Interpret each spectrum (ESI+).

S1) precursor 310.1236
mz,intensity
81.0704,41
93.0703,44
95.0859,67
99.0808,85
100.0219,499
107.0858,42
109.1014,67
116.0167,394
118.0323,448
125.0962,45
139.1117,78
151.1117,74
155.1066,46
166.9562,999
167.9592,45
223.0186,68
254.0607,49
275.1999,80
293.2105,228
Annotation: Fragments with one fitting formula: 151.1117 C10H15O+, 139.1117 C9H15O+, 109.1014 C8H13+, 99.0808 C6H11O+, 95.0859 C7H11+. It comes off at 250 s.

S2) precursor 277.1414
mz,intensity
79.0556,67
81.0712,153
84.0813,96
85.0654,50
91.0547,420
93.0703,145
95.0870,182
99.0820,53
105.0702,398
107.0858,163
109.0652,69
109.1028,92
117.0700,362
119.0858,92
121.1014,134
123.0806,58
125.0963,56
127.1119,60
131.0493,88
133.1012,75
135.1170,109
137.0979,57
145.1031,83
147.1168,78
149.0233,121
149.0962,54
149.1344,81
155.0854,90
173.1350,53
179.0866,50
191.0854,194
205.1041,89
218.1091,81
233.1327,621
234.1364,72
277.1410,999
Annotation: Fragments with one fitting formula: 155.0854 C12H11+, 149.0962 C10H13O+, 147.1168 C11H15+, 135.1170 C10H15+, 133.1012 C10H13+, 127.1119 C8H15O+, 123.0806 C8H11O+, 121.1014 C9H13+, 119.0858 C9H11+, 109.0652 C7H9O+, 107.0858 C8H11+, 105.0702 C8H9+, 93.0703 C7H9+, 91.0547 C7H7+, 85.0654 C5H9O+, 84.0813 C5H10N+. Often a marker: 91.0547 (benzyl or tropylium), 84.0813 (lysine or pipecolate immonium); isomers are possible. It comes off at 255 s.

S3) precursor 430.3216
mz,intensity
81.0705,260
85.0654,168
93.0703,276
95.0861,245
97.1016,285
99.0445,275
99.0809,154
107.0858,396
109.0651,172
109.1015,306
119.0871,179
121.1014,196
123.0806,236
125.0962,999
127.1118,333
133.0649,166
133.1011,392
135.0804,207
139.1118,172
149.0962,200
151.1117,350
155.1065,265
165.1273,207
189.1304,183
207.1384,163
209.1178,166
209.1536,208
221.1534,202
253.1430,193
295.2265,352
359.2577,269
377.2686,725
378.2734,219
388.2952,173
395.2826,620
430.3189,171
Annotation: Fragments with one fitting formula: 165.1273 C11H17O+, 151.1117 C10H15O+, 149.0962 C10H13O+, 139.1118 C9H15O+, 135.0804 C9H11O+, 133.1011 C10H13+, 127.1118 C8H15O+, 123.0806 C8H11O+, 121.1014 C9H13+, 109.1015 C8H13+, 109.0651 C7H9O+, 107.0858 C8H11+, 99.0809 C6H11O+, 99.0445 C5H7O2+, 97.1016 C7H13+, 95.0861 C7H11+, 93.0703 C7H9+, 85.0654 C5H9O+, 81.0705 C6H9+. It comes off at 256 s.

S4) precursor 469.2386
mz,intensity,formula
79.0548,76,C6H7+
81.0705,138,C6H9+
83.0497,61,C5H7O+
83.0861,172,C6H11+
91.0547,86,C7H7+
93.0704,122,C7H9+
95.0496,79,C6H7O+
95.0859,119,C7H11+
97.0654,75,C6H9O+
97.1016,371,C7H13+
99.0445,107,C5H7O2+
105.0703,92,C8H9+
107.0859,197,C8H11+
109.0650,84,C7H9O+
109.1015,120,C8H13+
111.0806,98,C7H11O+
119.0857,81,C9H11+
121.1016,72,C9H13+
123.0807,79,C8H11O+
125.0962,510,
133.1012,268,C10H13+
135.0806,118,C9H11O+
143.1065,67,C8H15O2+
149.0960,64,C10H13O+
151.1116,109,C10H15O+
153.0908,83,C9H13O2+
161.0961,166,C11H13O+
163.1118,79,C11H15O+
179.1063,97,C11H15O2+
183.1021,60,C10H15O3+
189.0942,85,
189.1146,328,
225.1107,129,C10H18NaO4+
227.1274,230,C12H19O4+
281.1362,95,C13H22NaO5+
469.2406,999,C22H38NaO9+ (precursor)
Annotation: Likely formula C22H38O9 ([M+Na]+, ion C22H38NaO9+). This scan alone may not settle the call. It comes off at 251 s.

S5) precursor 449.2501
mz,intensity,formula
81.0705,472,C6H9+
83.0499,329,C5H7O+
93.0713,562,
95.0506,298,
95.0860,440,C7H11+
97.0653,389,C6H9O+
99.0444,589,C5H7O2+
107.0859,508,C8H11+
109.0652,355,C7H9O+
109.1028,489,
111.0820,289,
119.0872,435,
123.0440,310,C7H7O2+
123.0821,450,
125.0978,748,
133.1015,395,C10H13+
135.0823,305,
137.0597,999,C8H9O2+
139.0520,457,
149.0980,318,
153.0929,322,
165.0931,417,
183.1018,413,C10H15O3+
189.1150,422,
191.1076,446,C12H15O2+
193.1203,795,C10H18NaO2+
223.0938,372,C10H16NaO4+
227.1311,611,
233.1184,321,C14H17O3+
245.1379,555,C12H21O5+
249.1469,376,C13H22NaO3+
333.0950,631,
335.1829,356,C17H28NaO5+
351.2138,603,C18H32NaO5+ (loss of C5H6O2)
415.2429,315,
431.2543,417,
Annotation: Likely formula C23H38O7 ([M+Na]+, ion C23H38NaO7+). This scan alone may not settle the call. It comes off at 251 s.

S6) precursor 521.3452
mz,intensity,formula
81.0703,43,C6H9+
83.0501,24,C5H7O+
85.0659,26,
93.0705,40,C7H9+
95.0498,34,C6H7O+
95.0860,36,C7H11+
99.0444,35,C5H7O2+
107.0860,56,C8H11+
109.0653,45,C7H9O+
109.1016,39,C8H13+
111.0816,28,
119.0859,31,C9H11+
123.0419,101,
123.0807,44,C8H11O+
125.0607,28,C7H9O2+
125.0963,95,
127.1117,31,C8H15O+
133.1014,38,C10H13+
135.0806,33,C9H11O+
137.0609,29,
143.1076,24,C8H15O2+
147.1181,28,
149.0961,33,C10H13O+
151.1118,31,C10H15O+
153.0912,30,C9H13O2+
155.1067,37,C9H15O2+
159.1179,24,
163.1118,32,C11H15O+
167.1078,24,
189.1140,35,
207.1018,24,C12H15O3+
227.1270,64,C12H19O4+
245.1372,36,
251.1283,24,C14H19O4+
503.3420,51,
521.3500,999,C30H49O7+ (precursor)
Annotation: Tentative composition C30H49O7+. Another ion of the same compound would help confirm this. It comes off at 254 s.

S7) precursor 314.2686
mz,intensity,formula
79.0548,66,C6H7+
81.0705,163,C6H9+
82.0663,43,
83.0497,54,C5H7O+
83.0861,94,C6H11+
91.0549,61,C7H7+
93.0704,174,C7H9+
95.0496,51,C6H7O+
95.0860,196,C7H11+
97.1026,79,
99.0809,61,C6H11O+
105.0713,43,
107.0859,103,C8H11+
109.0662,42,
109.1015,106,C8H13+
111.0807,91,C7H11O+
119.0856,47,C9H11+
121.1012,97,C9H13+
125.0962,72,
129.0659,56,
130.0500,160,C5H8NO3+
133.1011,52,C10H13+
135.1185,49,
141.1271,47,C9H17O+
147.0789,49,
149.0597,130,
153.0912,51,C9H13O2+
248.2372,210,C17H30N+ (loss of CH6O3)
258.2217,66,
260.2363,56,C18H30N+ (loss of 3 H2O)
276.2321,112,
278.2476,999,C18H32NO+ (loss of 2 H2O)
279.2518,254,
283.0972,59,
296.2323,48,
296.2635,76,
Annotation: Likely formula C18H35NO3 ([M+H]+, ion C18H36NO3+). It comes off at 255 s.

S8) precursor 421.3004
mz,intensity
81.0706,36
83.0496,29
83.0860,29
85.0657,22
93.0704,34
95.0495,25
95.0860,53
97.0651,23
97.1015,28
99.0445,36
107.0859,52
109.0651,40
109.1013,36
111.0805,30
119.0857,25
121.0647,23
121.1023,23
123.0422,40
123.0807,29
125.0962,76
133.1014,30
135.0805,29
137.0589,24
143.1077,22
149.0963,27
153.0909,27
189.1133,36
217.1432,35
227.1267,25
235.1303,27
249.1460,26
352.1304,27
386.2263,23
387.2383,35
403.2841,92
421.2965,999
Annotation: Fragments with one fitting formula: 149.0963 C10H13O+, 135.0805 C9H11O+, 133.1014 C10H13+, 123.0807 C8H11O+, 121.0647 C8H9O+, 119.0857 C9H11+, 111.0805 C7H11O+, 109.1013 C8H13+, 109.0651 C7H9O+, 107.0859 C8H11+, 99.0445 C5H7O2+, 97.1015 C7H13+, 97.0651 C6H9O+, 95.0860 C7H11+, 95.0495 C6H7O+, 93.0704 C7H9+, 83.0860 C6H11+, 83.0496 C5H7O+, 81.0706 C6H9+. It comes off at 250 s.

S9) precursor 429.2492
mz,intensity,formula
79.0548,138,C6H7+
81.0704,284,C6H9+
83.0497,142,C5H7O+
83.0862,174,C6H11+
85.0653,128,C5H9O+
93.0704,296,C7H9+
95.0860,229,C7H11+
97.0652,183,C6H9O+
97.1016,581,C7H13+
99.0445,193,C5H7O2+
105.0702,129,C8H9+
107.0859,326,C8H11+
109.0653,130,C7H9O+
109.1015,167,C8H13+
121.1014,427,C9H13+
123.0442,165,C7H7O2+
123.0806,162,C8H11O+
125.0963,785,
127.1118,165,C8H15O+
133.0649,999,C9H9O+
133.1013,247,C10H13+
135.0804,185,C9H11O+
139.1118,450,C9H15O+
149.0961,175,C10H13O+
151.1117,231,C10H15O+
155.1086,145,
189.1145,379,
203.1274,354,C10H19O4+
227.1276,218,C12H19O4+
233.1169,158,C14H17O3+
241.1434,180,C13H21O4+
295.2266,259,C18H31O3+
377.2697,290,
395.2836,196,
411.2373,175,C22H35O7+ (loss of H2O)
429.2495,563,C22H37O8+ (precursor)
Annotation: The ion is C22H37O8+. This scan alone may not settle the call. It comes off at 252 s.

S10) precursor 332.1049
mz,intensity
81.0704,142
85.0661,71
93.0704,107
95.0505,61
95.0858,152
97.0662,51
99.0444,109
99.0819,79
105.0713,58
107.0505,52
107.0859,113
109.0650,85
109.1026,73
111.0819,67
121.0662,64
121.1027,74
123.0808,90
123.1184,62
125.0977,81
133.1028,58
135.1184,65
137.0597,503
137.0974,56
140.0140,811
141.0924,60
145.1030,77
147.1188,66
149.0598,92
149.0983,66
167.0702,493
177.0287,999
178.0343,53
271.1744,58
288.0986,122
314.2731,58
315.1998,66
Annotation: Fragments with one fitting formula: 123.0808 C8H11O+, 109.0650 C7H9O+, 107.0859 C8H11+, 99.0444 C5H7O2+, 95.0858 C7H11+, 93.0704 C7H9+, 81.0704 C6H9+. It comes off at 251 s.

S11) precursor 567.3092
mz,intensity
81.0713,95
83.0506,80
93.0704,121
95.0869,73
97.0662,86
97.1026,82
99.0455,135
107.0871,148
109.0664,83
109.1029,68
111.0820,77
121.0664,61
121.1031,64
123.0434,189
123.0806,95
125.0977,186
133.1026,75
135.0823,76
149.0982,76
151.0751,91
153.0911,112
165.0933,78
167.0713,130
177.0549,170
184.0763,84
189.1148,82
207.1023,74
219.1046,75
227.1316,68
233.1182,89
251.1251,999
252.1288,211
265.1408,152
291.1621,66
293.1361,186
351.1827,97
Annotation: Fragments with one fitting formula: 123.0806 C8H11O+, 93.0704 C7H9+. It comes off at 256 s.

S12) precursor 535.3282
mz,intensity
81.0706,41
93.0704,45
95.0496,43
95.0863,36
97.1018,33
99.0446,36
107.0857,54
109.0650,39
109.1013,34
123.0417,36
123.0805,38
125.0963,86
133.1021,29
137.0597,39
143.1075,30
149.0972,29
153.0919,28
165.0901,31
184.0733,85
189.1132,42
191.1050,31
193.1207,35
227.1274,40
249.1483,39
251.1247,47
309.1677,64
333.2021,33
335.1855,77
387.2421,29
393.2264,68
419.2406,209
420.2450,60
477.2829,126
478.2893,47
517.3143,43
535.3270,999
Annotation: Fragments with one fitting formula: 143.1075 C8H15O2+, 123.0805 C8H11O+, 109.1013 C8H13+, 109.0650 C7H9O+, 107.0857 C8H11+, 99.0446 C5H7O2+, 97.1018 C7H13+, 95.0863 C7H11+, 95.0496 C6H7O+, 93.0704 C7H9+, 81.0706 C6H9+. It comes off at 253 s.

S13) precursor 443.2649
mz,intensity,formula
79.0548,177,C6H7+
81.0705,265,C6H9+
83.0497,182,C5H7O+
83.0861,170,C6H11+
93.0704,255,C7H9+
95.0495,175,C6H7O+
95.0859,340,C7H11+
97.0654,140,C6H9O+
97.1017,298,C7H13+
99.0445,364,C5H7O2+
105.0340,187,C7H5O+
107.0859,432,C8H11+
109.0652,219,C7H9O+
109.1027,229,
111.0819,161,
119.0858,174,C9H11+
121.1014,234,C9H13+
123.0806,201,C8H11O+
125.0961,471,
133.1011,206,C10H13+
135.1169,315,C10H15+
145.1014,188,C11H13+
149.0596,567,C9H9O2+
149.0961,155,C10H13O+
151.1118,197,C10H15O+
153.0911,156,C9H13O2+
163.0754,440,C10H11O2+
163.1117,562,C11H15O+
165.0909,166,C10H13O2+
181.1222,151,C11H17O2+
217.1432,999,C11H21O4+
218.1503,146,
227.1275,976,C12H19O4+
239.1272,146,C13H19O4+
283.1539,377,C15H23O5+
425.2529,317,C23H37O7+ (loss of H2O)
Annotation: Likely formula C23H38O8 ([M+H]+, ion C23H39O8+). It comes off at 254 s.

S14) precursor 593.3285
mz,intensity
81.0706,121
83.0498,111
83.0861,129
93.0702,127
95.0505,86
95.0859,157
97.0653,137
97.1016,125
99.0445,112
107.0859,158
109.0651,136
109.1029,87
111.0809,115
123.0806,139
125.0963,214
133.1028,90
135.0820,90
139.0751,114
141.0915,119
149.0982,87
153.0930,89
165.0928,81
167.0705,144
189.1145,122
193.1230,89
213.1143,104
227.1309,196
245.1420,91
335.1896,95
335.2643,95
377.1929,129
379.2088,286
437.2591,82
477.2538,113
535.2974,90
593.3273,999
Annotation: Fragments with one fitting formula: 141.0915 C8H13O2+, 123.0806 C8H11O+, 111.0809 C7H11O+, 109.0651 C7H9O+, 107.0859 C8H11+, 99.0445 C5H7O2+, 97.1016 C7H13+, 97.0653 C6H9O+, 95.0859 C7H11+, 93.0702 C7H9+, 83.0861 C6H11+, 83.0498 C5H7O+, 81.0706 C6H9+. Formula candidates: C27H49N2O12+ (96% of fragment height). It comes off at 253 s.

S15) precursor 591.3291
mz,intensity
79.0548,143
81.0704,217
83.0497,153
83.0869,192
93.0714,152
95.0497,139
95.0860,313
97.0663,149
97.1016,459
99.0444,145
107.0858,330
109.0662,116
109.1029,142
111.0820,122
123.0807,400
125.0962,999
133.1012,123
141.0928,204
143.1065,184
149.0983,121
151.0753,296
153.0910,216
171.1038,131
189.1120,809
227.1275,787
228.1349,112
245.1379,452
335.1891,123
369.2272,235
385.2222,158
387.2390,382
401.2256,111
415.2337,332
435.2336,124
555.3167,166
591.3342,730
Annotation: Fragments with one fitting formula: 143.1065 C8H15O2+, 133.1012 C10H13+, 123.0807 C8H11O+, 107.0858 C8H11+, 99.0444 C5H7O2+, 97.1016 C7H13+, 95.0860 C7H11+, 95.0497 C6H7O+, 83.0497 C5H7O+, 81.0704 C6H9+, 79.0548 C6H7+. Formula candidates: C29H52O10P+ (92% of fragment height). It comes off at 256 s.

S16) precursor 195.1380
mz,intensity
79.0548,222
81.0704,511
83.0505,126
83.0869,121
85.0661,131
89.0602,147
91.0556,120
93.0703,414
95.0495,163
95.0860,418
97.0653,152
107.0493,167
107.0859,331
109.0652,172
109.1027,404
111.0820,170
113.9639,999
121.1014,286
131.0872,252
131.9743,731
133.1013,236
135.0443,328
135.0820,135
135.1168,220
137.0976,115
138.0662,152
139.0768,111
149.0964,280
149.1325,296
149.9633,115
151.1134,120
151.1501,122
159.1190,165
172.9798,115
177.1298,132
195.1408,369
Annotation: Likely formula C12H18O2 ([M+H]+, ion C12H19O2+). It comes off at 256 s.

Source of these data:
Listed for the study as a whole: Homo sapiens, environmental samples
Acquired on: Orbitrap (Q-Exactive)
Study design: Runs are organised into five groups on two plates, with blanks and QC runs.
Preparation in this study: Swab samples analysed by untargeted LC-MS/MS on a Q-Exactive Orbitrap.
Material: swab
Repository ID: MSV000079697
